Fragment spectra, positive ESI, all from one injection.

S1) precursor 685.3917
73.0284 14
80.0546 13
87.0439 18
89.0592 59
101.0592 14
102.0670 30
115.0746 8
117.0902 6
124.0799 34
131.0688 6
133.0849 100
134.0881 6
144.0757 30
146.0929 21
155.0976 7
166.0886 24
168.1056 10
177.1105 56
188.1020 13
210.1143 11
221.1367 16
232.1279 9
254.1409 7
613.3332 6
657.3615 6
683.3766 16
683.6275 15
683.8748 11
Low-mass fragments fit 144.0757 C5H10N3O2+, 89.0592 C4H9O2+, 87.0439 C4H7O2+, 73.0284 C3H5O2+. Often a marker: 89.0592 (polyethylene glycol unit); isomers are possible. It comes off at 3.5 min.

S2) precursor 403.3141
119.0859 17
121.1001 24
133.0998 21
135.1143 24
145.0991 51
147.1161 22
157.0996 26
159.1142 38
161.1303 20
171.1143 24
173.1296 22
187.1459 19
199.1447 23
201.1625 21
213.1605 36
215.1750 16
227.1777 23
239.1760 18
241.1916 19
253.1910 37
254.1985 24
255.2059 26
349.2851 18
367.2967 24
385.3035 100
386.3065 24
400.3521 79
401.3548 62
Mass differences fit H2O to 385.3035, 3 H2O to 349.2851. Low-mass fragments fit 119.0859 C9H11+. It comes off at 3.5 min.

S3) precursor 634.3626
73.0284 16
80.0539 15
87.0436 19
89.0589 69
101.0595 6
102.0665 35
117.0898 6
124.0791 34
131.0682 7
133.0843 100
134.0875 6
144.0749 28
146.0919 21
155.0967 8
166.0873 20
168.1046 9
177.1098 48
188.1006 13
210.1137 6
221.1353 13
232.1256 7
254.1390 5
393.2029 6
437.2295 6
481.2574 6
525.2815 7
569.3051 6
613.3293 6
Low-mass fragments fit 89.0589 C4H9O2+, 87.0436 C4H7O2+, 73.0284 C3H5O2+. Often a marker: 89.0589 (polyethylene glycol unit); isomers are possible. It comes off at 3.5 min.

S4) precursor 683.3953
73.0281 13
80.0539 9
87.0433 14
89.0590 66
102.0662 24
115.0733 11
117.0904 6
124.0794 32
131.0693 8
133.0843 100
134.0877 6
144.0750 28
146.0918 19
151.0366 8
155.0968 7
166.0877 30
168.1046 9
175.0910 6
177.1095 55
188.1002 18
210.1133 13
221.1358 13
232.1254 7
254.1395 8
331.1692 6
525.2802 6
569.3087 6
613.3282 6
Low-mass fragments fit 89.0590 C4H9O2+, 87.0433 C4H7O2+, 73.0281 C3H5O2+. Often a marker: 89.0590 (polyethylene glycol unit); isomers are possible. It comes off at 3.5 min.

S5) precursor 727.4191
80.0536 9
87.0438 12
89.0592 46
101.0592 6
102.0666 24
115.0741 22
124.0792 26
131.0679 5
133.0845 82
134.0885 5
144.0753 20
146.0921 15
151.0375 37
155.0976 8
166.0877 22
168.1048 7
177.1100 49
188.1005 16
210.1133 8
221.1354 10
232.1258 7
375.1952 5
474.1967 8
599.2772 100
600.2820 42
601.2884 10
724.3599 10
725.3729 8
Low-mass fragments fit 89.0592 C4H9O2+, 87.0438 C4H7O2+. Often a marker: 89.0592 (polyethylene glycol unit); isomers are possible. It comes off at 3.5 min.

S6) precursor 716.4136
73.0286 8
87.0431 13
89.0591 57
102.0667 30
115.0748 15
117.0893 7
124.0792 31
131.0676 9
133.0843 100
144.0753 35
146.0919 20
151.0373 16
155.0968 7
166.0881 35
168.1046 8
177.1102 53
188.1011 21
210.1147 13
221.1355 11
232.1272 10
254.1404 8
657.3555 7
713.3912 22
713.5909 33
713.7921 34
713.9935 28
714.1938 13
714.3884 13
Low-mass fragments fit 89.0591 C4H9O2+, 87.0431 C4H7O2+, 73.0286 C3H5O2+. Often a marker: 89.0591 (polyethylene glycol unit); isomers are possible. It comes off at 3.5 min.

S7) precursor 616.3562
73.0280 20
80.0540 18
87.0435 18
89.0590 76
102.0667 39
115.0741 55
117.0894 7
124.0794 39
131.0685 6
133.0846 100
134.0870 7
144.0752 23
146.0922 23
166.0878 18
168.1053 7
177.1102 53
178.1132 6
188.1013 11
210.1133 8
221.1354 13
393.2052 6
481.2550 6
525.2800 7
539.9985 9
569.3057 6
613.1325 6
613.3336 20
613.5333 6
Low-mass fragments fit 89.0590 C4H9O2+, 87.0435 C4H7O2+, 73.0280 C3H5O2+. Often a marker: 89.0590 (polyethylene glycol unit); isomers are possible. It comes off at 3.5 min.

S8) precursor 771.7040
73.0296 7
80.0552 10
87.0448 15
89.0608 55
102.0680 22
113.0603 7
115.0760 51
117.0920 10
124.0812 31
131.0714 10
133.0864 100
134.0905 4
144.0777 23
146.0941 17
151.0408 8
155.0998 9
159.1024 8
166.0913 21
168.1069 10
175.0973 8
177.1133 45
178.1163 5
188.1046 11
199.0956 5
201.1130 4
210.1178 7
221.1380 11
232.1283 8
Low-mass fragments fit 117.0920 C6H13O2+, 89.0608 C4H9O2+, 87.0448 C4H7O2+, 73.0296 C3H5O2+. Often a marker: 89.0608 (polyethylene glycol unit); isomers are possible. It comes off at 3.5 min.

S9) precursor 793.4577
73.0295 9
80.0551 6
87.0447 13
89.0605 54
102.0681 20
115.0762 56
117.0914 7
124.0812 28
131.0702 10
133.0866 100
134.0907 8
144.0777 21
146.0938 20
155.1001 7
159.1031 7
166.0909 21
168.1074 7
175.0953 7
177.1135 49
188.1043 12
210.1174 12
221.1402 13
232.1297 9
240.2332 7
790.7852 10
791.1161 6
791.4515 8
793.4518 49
Low-mass fragments fit 115.0762 C6H11O2+, 89.0605 C4H9O2+, 87.0447 C4H7O2+, 73.0295 C3H5O2+. Often a marker: 89.0605 (polyethylene glycol unit); isomers are possible. It comes off at 3.5 min.

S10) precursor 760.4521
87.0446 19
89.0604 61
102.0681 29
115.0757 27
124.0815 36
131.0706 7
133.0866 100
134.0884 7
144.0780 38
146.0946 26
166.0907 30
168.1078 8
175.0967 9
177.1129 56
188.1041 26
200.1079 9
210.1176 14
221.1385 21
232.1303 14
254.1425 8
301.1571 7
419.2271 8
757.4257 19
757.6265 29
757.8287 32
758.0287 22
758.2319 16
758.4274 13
Low-mass fragments fit 89.0604 C4H9O2+, 87.0446 C4H7O2+. Often a marker: 89.0604 (polyethylene glycol unit); isomers are possible. It comes off at 3.5 min.

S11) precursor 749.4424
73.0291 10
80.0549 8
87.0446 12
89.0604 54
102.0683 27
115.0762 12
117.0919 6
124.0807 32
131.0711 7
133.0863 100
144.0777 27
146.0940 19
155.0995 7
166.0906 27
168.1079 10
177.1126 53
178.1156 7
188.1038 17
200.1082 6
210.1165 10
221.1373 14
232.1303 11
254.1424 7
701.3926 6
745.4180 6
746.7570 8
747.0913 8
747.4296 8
Low-mass fragments fit 117.0919 C6H13O2+, 115.0762 C6H11O2+, 89.0604 C4H9O2+, 87.0446 C4H7O2+, 73.0291 C3H5O2+. Often a marker: 89.0604 (polyethylene glycol unit); isomers are possible. It comes off at 3.5 min.

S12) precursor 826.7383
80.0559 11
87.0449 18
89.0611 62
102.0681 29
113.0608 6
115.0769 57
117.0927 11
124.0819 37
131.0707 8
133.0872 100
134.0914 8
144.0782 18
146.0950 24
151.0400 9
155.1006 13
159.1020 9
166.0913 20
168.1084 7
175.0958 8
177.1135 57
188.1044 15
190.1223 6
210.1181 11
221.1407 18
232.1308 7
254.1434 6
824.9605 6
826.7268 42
Low-mass fragments fit 113.0608 C6H9O2+, 89.0611 C4H9O2+, 87.0449 C4H7O2+. Often a marker: 89.0611 (polyethylene glycol unit); isomers are possible. It comes off at 3.6 min.

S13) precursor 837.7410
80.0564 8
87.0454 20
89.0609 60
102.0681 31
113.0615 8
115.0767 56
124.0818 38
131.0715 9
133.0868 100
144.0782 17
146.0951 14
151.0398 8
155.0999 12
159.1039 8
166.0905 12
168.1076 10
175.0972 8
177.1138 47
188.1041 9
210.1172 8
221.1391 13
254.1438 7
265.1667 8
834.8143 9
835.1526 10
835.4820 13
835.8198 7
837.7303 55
Low-mass fragments fit 115.0767 C6H11O2+, 89.0609 C4H9O2+, 87.0454 C4H7O2+. Often a marker: 89.0609 (polyethylene glycol unit); isomers are possible. It comes off at 3.6 min.

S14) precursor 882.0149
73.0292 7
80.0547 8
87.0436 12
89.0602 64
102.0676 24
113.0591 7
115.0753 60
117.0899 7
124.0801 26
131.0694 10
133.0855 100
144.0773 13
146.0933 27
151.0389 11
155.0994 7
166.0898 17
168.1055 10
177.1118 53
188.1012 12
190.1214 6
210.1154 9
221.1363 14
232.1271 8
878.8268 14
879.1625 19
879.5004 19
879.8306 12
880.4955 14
Low-mass fragments fit 89.0602 C4H9O2+, 87.0436 C4H7O2+, 73.0292 C3H5O2+. Often a marker: 89.0602 (polyethylene glycol unit); isomers are possible. It comes off at 3.6 min.

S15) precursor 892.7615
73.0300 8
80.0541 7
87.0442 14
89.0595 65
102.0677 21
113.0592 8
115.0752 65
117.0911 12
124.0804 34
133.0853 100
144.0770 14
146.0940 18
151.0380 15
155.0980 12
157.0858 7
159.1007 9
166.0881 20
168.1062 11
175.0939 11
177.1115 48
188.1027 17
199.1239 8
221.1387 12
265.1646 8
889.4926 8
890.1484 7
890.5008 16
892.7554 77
Low-mass fragments fit 89.0595 C4H9O2+, 87.0442 C4H7O2+. Often a marker: 89.0595 (polyethylene glycol unit); isomers are possible. It comes off at 3.6 min.

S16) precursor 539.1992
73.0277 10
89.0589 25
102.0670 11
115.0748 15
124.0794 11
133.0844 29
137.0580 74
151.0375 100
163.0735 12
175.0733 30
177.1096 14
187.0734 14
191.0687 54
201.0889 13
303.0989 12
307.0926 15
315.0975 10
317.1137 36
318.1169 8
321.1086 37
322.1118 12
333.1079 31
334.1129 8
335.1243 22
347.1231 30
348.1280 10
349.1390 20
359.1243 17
Low-mass fragments fit 89.0589 C4H9O2+, 73.0277 C3H5O2+. Often a marker: 89.0589 (polyethylene glycol unit); isomers are possible. Ranked ion formulas (unconfirmed): C23H31N4O11+ (100% of fragment height). It comes off at 3.6 min.

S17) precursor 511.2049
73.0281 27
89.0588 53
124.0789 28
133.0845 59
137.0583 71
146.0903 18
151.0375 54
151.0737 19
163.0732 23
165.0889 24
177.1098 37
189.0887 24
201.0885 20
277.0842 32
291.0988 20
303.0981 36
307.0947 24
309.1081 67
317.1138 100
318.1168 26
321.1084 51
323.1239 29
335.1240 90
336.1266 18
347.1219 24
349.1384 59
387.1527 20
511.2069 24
Low-mass fragments fit 89.0588 C4H9O2+, 73.0281 C3H5O2+. Often a marker: 89.0588 (polyethylene glycol unit); isomers are possible. It comes off at 3.6 min.

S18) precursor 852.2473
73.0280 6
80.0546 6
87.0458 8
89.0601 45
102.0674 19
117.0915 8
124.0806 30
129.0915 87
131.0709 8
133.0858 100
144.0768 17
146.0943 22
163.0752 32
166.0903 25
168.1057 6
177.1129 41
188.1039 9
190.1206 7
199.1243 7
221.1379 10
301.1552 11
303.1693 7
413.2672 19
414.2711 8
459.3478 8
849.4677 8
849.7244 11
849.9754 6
Low-mass fragments fit 89.0601 C4H9O2+, 73.0280 C3H5O2+. Often a marker: 89.0601 (polyethylene glycol unit); isomers are possible. It comes off at 3.7 min.

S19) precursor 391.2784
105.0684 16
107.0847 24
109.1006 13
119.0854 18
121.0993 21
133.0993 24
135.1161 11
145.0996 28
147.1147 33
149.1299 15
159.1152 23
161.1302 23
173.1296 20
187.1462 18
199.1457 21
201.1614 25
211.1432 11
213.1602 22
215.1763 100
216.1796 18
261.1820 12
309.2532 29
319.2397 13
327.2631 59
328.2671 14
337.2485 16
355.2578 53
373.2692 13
Mass differences fit H2O to 373.2692, 2 H2O to 355.2578, 3 H2O to 337.2485, CH2O2 + H2O to 327.2631. Low-mass fragments fit 119.0854 C9H11+. It comes off at 3.7 min.

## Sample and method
This injection: blank or medium control
